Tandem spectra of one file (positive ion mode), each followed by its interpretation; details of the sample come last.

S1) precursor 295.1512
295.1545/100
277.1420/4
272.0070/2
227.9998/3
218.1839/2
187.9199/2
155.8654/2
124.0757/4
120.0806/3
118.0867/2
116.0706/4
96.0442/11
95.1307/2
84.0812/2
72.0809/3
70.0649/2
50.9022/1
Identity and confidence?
Mass differences fit H2O to 277.1420. By mass alone: 124.0757 C7H10NO+, 120.0806 C8H10N+, 118.0867 C5H12NO2+, 116.0706 C5H10NO2+, 96.0442 C5H6NO+, 84.0812 C5H10N+, 72.0809 C4H10N+, 70.0649 C4H8N+. Commonly read as 120.0806 (phenylalanine immonium), 84.0812 (lysine or pipecolate immonium), 70.0649 (proline immonium), though other structures fit. Elutes at 582 s.

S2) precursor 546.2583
546.2605/66 C23H40N5O8S+ (precursor)
528.2466/18 C23H38N5O7S+
518.2662/12
500.2517/15 C22H38N5O6S+
447.4551/6
433.1748/67 C17H29N4O7S+
417.2124/10 C21H29N4O5+
415.1637/21 C17H27N4O6S+
397.1546/8 C17H25N4O5S+
387.1735/6 C21H27N2O3S+
320.0902/36 C11H18N3O6S+
312.1555/93 C14H22N3O5+
302.0788/27
294.1445/25 C14H20N3O4+
266.1496/8 C13H20N3O3+
235.1113/8
227.1755/14 C12H23N2O2+
205.8151/6
199.1806/34 C11H23N2O+
199.0710/22 C8H11N2O4+
181.0607/9 C8H9N2O3+
112.0699/6
92.0826/6
92.0774/6
86.0964/100 C5H12N+
84.0442/5 C4H6NO+
What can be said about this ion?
Best ion formula, uncertain: C23H40N5O8S+. Elutes at 583 s.

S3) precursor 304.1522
304.1551/100 C17H22NO4+ (precursor)
286.1442/19 C17H20NO3+
286.0701/3
263.0876/3
258.1333/2
258.1108/2
225.7492/1
223.9953/1
219.0651/23 C12H11O4+
191.0701/8 C11H11O3+
189.0538/1
173.0598/6 C11H9O2+
160.0753/2
128.8591/1
124.0753/1
112.0755/18 C6H10NO+
92.0777/1
86.0964/48 C5H12N+
84.0805/1
69.0697/1
What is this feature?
C17H22NO4+; most likely C17H21NO4 as [M+H]+. No structure assigned. Elutes at 584 s.

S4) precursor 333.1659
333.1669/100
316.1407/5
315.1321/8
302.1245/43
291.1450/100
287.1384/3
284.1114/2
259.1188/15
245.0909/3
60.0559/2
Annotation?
Formula candidates: C15H29N2O2S2+ 0.67. Top candidate: [M+H]+ of C15H28N2O2S2. If C15H29N2O2S2+: fragments: 316.1407 C15H26NO2S2+, 302.1245 C14H24NO2S2+, 291.1450 C14H27O2S2+, 259.1188 C13H23OS2+. Mass differences fit CH5N to 302.1245. Elutes at 584 s.

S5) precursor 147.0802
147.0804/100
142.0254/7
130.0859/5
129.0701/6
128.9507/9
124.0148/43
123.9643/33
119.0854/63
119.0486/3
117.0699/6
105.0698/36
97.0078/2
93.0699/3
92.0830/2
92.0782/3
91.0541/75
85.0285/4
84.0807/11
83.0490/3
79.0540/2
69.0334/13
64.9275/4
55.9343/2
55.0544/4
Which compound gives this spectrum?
Mass differences fit CO to 119.0854, C2H2O to 105.0698, C6H6 to 69.0334. By mass alone: 129.0701 C10H9+, 119.0854 C9H11+, 117.0699 C9H9+, 105.0698 C8H9+, 91.0541 C7H7+, 84.0807 C5H10N+, 69.0334 C4H5O+, 55.0544 C4H7+. Commonly read as 91.0541 (benzyl or tropylium), though other structures fit. Elutes at 598 s.

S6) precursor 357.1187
357.1188/19 C17H17N4O5+ (precursor)
311.1134/100 C16H15N4O3+
254.0918/3
204.0642/6
166.0863/6 C9H12NO2+
120.0811/4 C8H10N+
96.0443/13 C5H6NO+
Identity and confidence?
Best ion formula, uncertain: C17H17N4O5+. Elutes at 606 s.

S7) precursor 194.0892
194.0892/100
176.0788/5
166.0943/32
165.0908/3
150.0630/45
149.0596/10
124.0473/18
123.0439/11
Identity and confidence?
Composition C11H13O3+; not identified further. What was isolated is the M+1 isotope of that ion. Elutes at 609 s.

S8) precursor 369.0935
369.0946/100 C18H18NaO7+ (precursor)
323.0872/3
320.2906/3
161.1324/6
147.1168/9 C11H15+
135.1168/4 C10H15+
133.0647/5 C9H9O+
126.0919/4
116.0703/4
115.1164/3
105.9621/2
95.0853/4 C7H11+
83.0853/4 C6H11+
81.0699/3 C6H9+
55.8922/2
Which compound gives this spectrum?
Best ion formula, uncertain: C18H18NaO7+. Another ion of the same compound would help confirm this. Elutes at 612 s.

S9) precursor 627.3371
627.3386/53 C33H47N4O8+ (precursor)
609.3267/8 C33H45N4O7+
591.3174/25 C33H43N4O6+
502.2538/27 C26H36N3O7+
484.2438/100 C26H34N3O6+
470.2664/5
467.2182/10 C26H31N2O6+
466.2336/27 C26H32N3O5+
417.2045/3
359.1592/4 C19H23N2O5+
345.1781/3
303.1714/5
301.1545/4 C17H21N2O3+
252.8558/3
224.9212/2
194.0808/4
155.8718/2
70.0652/2
What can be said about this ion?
C33H47N4O8+; most likely C33H46N4O8 as [M+H]+. No structure assigned. Class: Tetrapyrroles and derivatives. Elutes at 630 s.

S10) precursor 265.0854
265.0851/95 C17H13O3+ (precursor)
247.1676/2
247.0753/8 C17H11O2+
237.0907/100 C16H13O2+
223.0751/51 C15H11O2+
219.1007/2
219.0806/18 C16H11O+
209.0955/6 C15H13O+
191.0849/2
144.0567/3
143.0490/2
Which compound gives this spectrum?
C17H13O3+; most likely C17H12O3 as [M+H]+. No structure assigned. Class: Naphthalenes. Elutes at 647 s.
Possible structures for C17H12O3 [M+H]+ (probability): 2-hydroxy-5-(6-hydroxynaphthalen-2-yl)benzaldehyde, O=Cc1cc(-c2ccc3cc(O)ccc3c2)ccc1O, p=40%; 2-hydroxy-3-(2-hydroxynaphthalen-1-yl)benzaldehyde, O=Cc1cccc(-c2c(O)ccc3ccccc23)c1O, p=3%; something else, p=57%

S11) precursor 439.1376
439.1350/19 C24H23O8+ (precursor)
421.1308/8
393.1313/4
313.0697/49 C17H13O6+
299.0915/4
295.0951/10
285.0753/9 C16H13O5+
277.0850/6 C18H13O3+
267.1016/17 C17H15O3+
257.0803/100 C15H13O4+
197.0444/5 C9H9O5+
193.0491/83 C10H9O4+
179.0335/28 C9H7O4+
173.0596/5 C11H9O2+
166.8764/4
165.0546/7 C9H9O3+
163.0387/10 C9H7O3+
153.0171/3
149.0589/6 C9H9O2+
144.8311/3
133.0645/6 C9H9O+
131.0490/7 C9H7O+
127.0387/5 C6H7O3+
126.0910/6
123.0439/38 C7H7O2+
107.0490/43 C7H7O+
92.0804/6
82.0951/3
Best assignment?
C24H23O8+; most likely C24H22O8 as [M+H]+. No structure assigned. Elutes at 661 s.

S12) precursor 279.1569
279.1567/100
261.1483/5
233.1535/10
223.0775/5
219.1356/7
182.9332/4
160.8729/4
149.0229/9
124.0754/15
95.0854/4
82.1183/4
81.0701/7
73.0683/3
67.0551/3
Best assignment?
Mass differences fit C2H4O2 to 219.1356. By mass alone: 95.0854 C7H11+, 81.0701 C6H9+. Elutes at 667 s.

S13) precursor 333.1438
333.1394/11
315.2316/4
315.1319/4
305.1482/3
301.1179/66 C16H17N2O4+
289.1537/7 C16H21N2O3+
287.1354/4
283.1078/15 C16H15N2O3+
273.1597/8
273.1228/9 C15H17N2O3+
271.1435/10 C16H19N2O2+
257.1282/6 C15H17N2O2+
255.1374/6
255.1122/87 C15H15N2O2+
209.1046/9
208.0965/100 C11H14NO3+
180.1017/8 C10H14NO2+
148.0758/11 C9H10NO+
126.0913/19 C7H12NO+
92.0810/4
83.0855/8 C6H11+
69.0521/3
55.0544/5 C4H7+
Which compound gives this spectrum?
C17H21N2O5+; most likely C17H20N2O5 as [M+H]+. No structure assigned. This scan alone may not settle the call. Elutes at 673 s.

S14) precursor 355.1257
355.1251/59 C17H20N2NaO5+ (precursor)
323.0997/100 C16H16N2NaO4+
311.1123/2
297.1207/3
279.1100/28 C15H16N2NaO2+
219.0648/3
What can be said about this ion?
Best ion formula, uncertain: C17H20N2NaO5+. Elutes at 673 s.

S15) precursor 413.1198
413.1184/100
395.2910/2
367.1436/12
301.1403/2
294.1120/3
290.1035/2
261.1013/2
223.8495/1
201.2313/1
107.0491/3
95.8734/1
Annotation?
Best ion formula, uncertain: C20H22NaO8+. Another ion of the same compound would help confirm this. Elutes at 679 s.

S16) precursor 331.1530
331.1571/24 C19H23O5+ (precursor)
319.1651/7
313.2163/11
313.1779/10
313.1434/28 C19H21O4+
313.1118/9
287.1276/64 C17H19O4+
285.1843/11
285.1120/30 C17H17O4+
281.1177/9 C18H17O3+
271.0603/13
262.8090/7
255.1012/46 C16H15O3+
253.1215/18 C17H17O2+
253.0842/9
227.1066/30 C15H15O2+
207.1013/12 C12H15O3+
189.0910/39 C12H13O2+
165.0910/10 C10H13O2+
163.0749/23 C10H11O2+
161.0592/9 C10H9O2+
152.0979/6
151.0754/100 C9H11O2+
149.0593/12 C9H9O2+
146.1437/6
137.0596/48 C8H9O2+
126.0914/10
Identity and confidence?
C19H23O5+; most likely C19H22O5 as [M+H]+. No structure assigned. Elutes at 688 s.

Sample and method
Organism: Homo sapiens
Material: stool
Method: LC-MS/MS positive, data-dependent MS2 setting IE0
Extract: wet
Treatment: omnivore diet
Study: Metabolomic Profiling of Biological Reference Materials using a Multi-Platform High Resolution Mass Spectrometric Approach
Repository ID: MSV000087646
